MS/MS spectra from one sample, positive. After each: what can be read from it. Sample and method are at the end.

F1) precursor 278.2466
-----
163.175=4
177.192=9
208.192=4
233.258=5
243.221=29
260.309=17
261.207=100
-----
The ion is C18H32NO+. This scan alone may not settle the call. RT 6.5 min.

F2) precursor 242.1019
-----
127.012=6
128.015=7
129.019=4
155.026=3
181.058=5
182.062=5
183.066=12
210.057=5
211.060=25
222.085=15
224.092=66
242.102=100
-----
Tentative composition C11H16NO5+. This scan alone may not settle the call. RT 6.5 min.

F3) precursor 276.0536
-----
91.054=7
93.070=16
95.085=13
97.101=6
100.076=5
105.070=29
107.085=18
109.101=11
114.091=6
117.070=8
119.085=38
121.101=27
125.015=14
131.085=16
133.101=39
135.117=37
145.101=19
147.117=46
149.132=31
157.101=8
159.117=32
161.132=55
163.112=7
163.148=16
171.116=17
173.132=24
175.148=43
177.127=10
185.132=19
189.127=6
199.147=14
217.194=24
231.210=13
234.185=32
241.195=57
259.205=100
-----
Tentative composition C13H16ClKNO+. This ion alone may not settle the call. RT 6.6 min.

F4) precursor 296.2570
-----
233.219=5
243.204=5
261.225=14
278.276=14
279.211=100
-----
The ion is C18H34NO2+. This scan alone may not settle the call. Some main peaks are unassigned, so the spectrum may be mixed. RT 6.6 min.

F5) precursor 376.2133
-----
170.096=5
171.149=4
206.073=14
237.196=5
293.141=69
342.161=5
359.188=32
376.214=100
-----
Likely formula C21H30ClN3O ([M+H]+, ion C21H31ClN3O+). RT 6.8 min.

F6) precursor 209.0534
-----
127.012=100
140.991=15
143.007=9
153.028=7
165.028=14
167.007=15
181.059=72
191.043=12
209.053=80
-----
The ion is C12H12ClO+. What was isolated is the M+2 isotope of that ion. RT 6.8 min.

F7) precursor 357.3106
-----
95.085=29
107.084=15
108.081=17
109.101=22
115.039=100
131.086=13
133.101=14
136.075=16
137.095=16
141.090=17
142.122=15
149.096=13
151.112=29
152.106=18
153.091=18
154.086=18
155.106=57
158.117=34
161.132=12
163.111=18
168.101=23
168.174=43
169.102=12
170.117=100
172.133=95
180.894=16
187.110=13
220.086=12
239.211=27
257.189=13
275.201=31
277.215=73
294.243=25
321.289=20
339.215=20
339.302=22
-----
Tentative composition C20H41N2O3+. RT 6.9 min.

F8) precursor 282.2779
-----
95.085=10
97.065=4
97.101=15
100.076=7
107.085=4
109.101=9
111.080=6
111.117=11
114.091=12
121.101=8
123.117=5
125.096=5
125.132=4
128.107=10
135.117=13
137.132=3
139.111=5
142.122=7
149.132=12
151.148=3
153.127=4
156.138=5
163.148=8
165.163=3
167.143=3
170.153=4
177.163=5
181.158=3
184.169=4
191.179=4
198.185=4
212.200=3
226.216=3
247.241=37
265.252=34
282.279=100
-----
Tentatively the lipid FA 18:1 amide (C18H35NO, [M+H]+). RT 6.9 min.

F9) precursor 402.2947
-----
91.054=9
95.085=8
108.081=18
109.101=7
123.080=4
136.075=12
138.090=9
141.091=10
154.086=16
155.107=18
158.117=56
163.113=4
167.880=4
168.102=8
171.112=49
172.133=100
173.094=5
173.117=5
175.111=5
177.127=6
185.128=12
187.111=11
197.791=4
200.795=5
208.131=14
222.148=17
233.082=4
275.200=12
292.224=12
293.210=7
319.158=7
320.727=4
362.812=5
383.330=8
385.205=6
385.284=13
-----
Ranked ion formulas (unconfirmed): C20H40N3O5+ 0.11. Fragments with one fitting formula: 158.117 C8H16NO2+, 155.107 C9H15O2+, 108.081 C7H10N+. RT 6.9 min.

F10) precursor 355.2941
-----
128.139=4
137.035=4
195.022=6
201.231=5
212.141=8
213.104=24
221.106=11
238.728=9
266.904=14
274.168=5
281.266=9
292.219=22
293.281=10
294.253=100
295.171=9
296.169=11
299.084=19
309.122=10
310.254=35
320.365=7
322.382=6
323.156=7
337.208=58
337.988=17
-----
The ion is C20H39N2O3+. This scan alone may not settle the call. RT 7.0 min.

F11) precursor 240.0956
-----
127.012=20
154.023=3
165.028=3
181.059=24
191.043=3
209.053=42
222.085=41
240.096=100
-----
Neutral losses: H2O to 222.085, CH5N to 209.053. RT 7.0 min.

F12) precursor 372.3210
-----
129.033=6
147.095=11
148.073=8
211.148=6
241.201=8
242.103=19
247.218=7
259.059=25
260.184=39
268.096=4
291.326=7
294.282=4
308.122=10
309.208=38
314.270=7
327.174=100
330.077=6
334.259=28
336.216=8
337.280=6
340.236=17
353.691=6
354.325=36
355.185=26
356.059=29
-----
Tentative composition C20H42N3O3+. This ion alone may not settle the call. Some main peaks are unassigned, so the spectrum may be mixed. RT 7.0 min.

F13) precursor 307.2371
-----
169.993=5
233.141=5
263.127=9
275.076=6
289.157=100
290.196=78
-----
Tentative composition C18H31N2O2+. This scan alone may not settle the call. Some main peaks are unassigned, so the spectrum may be mixed. RT 7.1 min.

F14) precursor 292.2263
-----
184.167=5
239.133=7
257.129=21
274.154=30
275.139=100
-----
Tentative composition C18H30NO2+. This scan alone may not settle the call. Some main peaks are unassigned, so the spectrum may be mixed. RT 7.1 min.

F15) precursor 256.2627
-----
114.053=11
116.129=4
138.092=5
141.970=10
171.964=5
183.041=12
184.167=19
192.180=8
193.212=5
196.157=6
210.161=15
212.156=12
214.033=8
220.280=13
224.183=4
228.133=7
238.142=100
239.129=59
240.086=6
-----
Tentative composition C16H34NO+. This scan alone may not settle the call. Some main peaks are unassigned, so the spectrum may be mixed. RT 7.1 min.

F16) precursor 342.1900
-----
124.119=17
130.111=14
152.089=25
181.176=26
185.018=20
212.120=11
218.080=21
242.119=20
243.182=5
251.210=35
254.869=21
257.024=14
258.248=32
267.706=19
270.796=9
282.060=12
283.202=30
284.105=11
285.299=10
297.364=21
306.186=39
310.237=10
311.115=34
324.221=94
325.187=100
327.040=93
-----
Tentative composition C17H28NO6+. This scan alone may not settle the call. RT 7.1 min.

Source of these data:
Source: Mus musculus
Instrument: LTQ Orbitrap Velos
Study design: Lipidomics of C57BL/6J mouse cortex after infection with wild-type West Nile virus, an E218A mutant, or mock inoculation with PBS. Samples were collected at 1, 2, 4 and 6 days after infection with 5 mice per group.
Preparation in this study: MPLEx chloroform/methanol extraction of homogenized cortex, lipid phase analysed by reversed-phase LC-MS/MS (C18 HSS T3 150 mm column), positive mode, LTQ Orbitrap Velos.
This injection: method: LC-MS/MS lipidomics, positive mode, C18 150 mm; material: brain cortex; extract: MPLEx chloroform/methanol, lipid phase; strain: C57BL/6J; time: 2 days; treatment: West Nile virus E218A mutant
Dataset: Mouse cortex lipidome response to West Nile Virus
